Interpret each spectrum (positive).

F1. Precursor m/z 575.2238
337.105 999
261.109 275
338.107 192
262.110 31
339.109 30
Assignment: Ion formula probably C31H36NaO9+. RT = 3.8 min

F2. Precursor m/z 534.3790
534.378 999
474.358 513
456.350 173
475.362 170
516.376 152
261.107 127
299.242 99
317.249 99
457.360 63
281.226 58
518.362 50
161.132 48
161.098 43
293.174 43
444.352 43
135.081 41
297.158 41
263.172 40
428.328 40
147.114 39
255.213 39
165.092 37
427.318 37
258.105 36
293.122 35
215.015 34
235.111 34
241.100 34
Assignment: Losses from the precursor: C2H4O2 to 474.358. Peaks explained: 474.358 C29H48NO4+, 317.249 C21H33O2+, 281.226 C21H29+, 161.132 C12H17+. Ion formula probably C31H52NO6+. RT = 4.0 min

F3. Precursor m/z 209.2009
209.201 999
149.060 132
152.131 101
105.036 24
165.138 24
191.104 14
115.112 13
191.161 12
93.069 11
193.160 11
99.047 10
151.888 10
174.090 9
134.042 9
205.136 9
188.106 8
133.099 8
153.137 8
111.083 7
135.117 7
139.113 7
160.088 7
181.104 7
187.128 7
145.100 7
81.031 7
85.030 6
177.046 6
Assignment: Ion formula probably C13H25N2+. A better scan would help confirm this. RT = 3.7 min

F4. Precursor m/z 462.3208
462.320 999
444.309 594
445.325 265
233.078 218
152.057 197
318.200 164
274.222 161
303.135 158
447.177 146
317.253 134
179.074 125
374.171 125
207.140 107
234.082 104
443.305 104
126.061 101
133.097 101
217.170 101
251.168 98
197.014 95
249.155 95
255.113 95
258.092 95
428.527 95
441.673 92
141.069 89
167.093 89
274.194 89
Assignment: Losses from the precursor: H2O to 444.309. The ion is C27H44NO5+. RT = 3.7 min

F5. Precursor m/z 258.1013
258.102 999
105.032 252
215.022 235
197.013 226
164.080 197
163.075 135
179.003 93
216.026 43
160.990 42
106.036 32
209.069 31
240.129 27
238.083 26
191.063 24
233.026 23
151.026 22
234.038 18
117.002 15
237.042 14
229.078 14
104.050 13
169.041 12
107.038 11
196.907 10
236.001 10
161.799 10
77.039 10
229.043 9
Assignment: Reads as calcium adduct ion (CaC10H20NO4+). RT = 3.9 min

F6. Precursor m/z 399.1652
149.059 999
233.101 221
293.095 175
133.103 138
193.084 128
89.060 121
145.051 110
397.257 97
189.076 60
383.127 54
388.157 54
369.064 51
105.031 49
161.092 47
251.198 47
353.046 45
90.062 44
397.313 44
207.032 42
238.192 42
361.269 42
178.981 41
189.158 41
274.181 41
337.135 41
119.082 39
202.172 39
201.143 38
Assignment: Ion formula probably C19H27O9+. A better scan would help confirm this. RT = 3.8 min

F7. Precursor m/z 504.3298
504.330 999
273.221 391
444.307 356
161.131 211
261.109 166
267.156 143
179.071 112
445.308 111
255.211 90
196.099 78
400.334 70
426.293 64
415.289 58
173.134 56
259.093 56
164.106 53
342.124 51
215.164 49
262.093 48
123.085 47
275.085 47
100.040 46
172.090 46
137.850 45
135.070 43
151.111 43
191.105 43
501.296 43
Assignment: Losses from the precursor: C2H4O2 to 444.307. The ion is C29H46NO6+. A better scan would help confirm this. RT = 4.1 min

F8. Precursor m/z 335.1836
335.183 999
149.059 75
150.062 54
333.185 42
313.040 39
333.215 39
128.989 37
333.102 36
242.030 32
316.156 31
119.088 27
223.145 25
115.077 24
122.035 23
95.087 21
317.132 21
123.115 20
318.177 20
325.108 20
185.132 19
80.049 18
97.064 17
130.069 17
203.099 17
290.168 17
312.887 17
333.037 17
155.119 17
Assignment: Ion formula probably C17H28NaO5+. Another ion of the same compound would help confirm this. RT = 3.7 min

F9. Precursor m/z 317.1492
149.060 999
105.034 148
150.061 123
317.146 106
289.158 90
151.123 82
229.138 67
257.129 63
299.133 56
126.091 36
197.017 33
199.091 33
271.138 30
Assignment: Candidate ion formulas, none certain: C17H21N2O4+, score 0.64. If right, neutral C17H20N2O4, [M+H]+. Assuming C17H21N2O4+: main product ions: 257.129 C15H17N2O2+, 151.123 C9H15N2+, 149.060 C9H9O2+, 105.034 C7H5O+. RT = 3.9 min

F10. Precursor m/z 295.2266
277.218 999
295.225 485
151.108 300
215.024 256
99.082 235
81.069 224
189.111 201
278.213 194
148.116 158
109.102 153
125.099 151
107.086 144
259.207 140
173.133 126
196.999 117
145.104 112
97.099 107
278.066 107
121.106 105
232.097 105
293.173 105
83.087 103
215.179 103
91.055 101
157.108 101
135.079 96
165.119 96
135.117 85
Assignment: Peaks explained: 215.179 C16H23+, 109.102 C8H13+, 107.086 C8H11+, 81.069 C6H9+. The ion is C18H31O3+. Much of the strong signal is not assigned to this ion. RT = 4.0 min

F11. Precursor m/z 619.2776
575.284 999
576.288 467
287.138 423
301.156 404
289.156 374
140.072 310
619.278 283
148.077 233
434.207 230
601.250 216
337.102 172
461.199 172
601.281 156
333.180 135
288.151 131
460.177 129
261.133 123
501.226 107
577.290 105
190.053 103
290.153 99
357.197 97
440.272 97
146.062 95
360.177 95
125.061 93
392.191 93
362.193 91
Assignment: Likely formula C33H38N4O8 ([M+H]+, ion C33H39N4O8+). Class: Tetrapyrroles and derivatives. A better scan would help confirm this. RT = 3.7 min.
Chance of each structure for C33H38N4O8 [M+H]+: 13% C=CC1=C(C)C(Cc2[nH]c(C3c4[nH]c(CC5NC(=O)C(C)=C5CCO)c(C)c4C(=O)C3C(=O)O)c(CCC(=O)O)c2C)NC1=O (in silico) | 87% something else

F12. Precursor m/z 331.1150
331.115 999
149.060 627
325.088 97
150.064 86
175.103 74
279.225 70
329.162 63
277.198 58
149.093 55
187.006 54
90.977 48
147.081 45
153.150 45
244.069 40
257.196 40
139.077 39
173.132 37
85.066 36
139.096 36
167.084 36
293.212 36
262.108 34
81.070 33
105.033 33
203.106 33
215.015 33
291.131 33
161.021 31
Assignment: Ion formula probably C16H20NaO6+. RT = 4.1 min

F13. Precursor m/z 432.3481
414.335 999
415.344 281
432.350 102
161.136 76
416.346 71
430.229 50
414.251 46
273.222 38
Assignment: Losses from the precursor: H2O to 414.335. The ion is C27H46NO3+. A better scan would help confirm this. RT = 3.8 min

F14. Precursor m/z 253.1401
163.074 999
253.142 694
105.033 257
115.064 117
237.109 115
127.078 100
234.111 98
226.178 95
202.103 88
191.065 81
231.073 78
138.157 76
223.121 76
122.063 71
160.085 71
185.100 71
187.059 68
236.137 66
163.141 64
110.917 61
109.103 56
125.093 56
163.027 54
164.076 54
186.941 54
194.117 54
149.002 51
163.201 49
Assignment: Ion formula probably C12H22NaO4+. A better scan would help confirm this. RT = 4.0 min

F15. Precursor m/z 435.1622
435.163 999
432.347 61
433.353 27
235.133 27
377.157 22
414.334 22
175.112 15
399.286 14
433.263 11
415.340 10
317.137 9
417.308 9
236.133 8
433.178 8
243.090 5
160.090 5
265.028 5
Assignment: Ion formula probably C20H28NaO9+. A better scan would help confirm this. RT = 4.1 min

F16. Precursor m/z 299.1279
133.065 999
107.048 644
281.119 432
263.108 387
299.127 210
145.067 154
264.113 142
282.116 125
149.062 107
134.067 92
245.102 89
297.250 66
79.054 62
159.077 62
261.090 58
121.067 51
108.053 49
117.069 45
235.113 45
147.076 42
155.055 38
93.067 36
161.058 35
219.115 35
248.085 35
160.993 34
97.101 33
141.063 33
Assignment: Tentatively Enterolactone, O=C1OCC(Cc2cccc(O)c2)C1Cc1cccc(O)c1 (C18H18O4, [M+H]+). A better scan would help confirm this. RT = 3.8 min.
Chance of each structure for C18H18O4 [M+H]+: 52% Enterolactone, O=C1OCC(Cc2cccc(O)c2)C1Cc1cccc(O)c1 | 6% 3,4-bis[(4-hydroxyphenyl)methyl]oxolan-2-one, O=C1OCC(Cc2ccc(O)cc2)C1Cc1ccc(O)cc1 | 42% something else

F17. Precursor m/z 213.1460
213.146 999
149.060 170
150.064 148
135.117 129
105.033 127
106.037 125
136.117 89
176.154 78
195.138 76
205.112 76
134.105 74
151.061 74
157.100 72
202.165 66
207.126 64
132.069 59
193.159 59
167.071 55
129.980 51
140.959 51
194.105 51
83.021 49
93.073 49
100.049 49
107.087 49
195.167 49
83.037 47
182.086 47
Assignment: No annotation. RT = 3.7 min

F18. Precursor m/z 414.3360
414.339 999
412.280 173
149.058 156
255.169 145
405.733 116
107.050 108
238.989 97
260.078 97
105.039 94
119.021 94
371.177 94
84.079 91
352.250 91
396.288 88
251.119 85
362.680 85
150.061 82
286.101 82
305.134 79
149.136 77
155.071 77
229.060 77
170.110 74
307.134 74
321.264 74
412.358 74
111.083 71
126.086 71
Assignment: Ion formula probably C27H44NO2+. A better scan would help confirm this. RT = 3.9 min

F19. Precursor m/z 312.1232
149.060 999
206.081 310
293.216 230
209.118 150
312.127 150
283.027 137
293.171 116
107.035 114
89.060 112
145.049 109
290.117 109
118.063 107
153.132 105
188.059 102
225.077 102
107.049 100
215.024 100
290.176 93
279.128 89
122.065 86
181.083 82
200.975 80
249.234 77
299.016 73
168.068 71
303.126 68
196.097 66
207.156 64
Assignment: Fragments: 206.081 C11H12NO3+, 196.097 C10H14NO3+, 149.060 C9H9O2+, 145.049 C6H9O4+, 107.049 C7H7O+. Likely formula C18H17NO4 ([M+H]+, ion C18H18NO4+). RT = 3.7 min

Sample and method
Species: Homo sapiens
Acquired on: maXis
Preparation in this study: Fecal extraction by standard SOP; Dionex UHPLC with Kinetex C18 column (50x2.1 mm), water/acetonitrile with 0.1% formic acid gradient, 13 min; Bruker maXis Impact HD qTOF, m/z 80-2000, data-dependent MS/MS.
Material: feces
Data set: Danone fermentation study
Tags: fecal, fermentation, fermented foods
Repository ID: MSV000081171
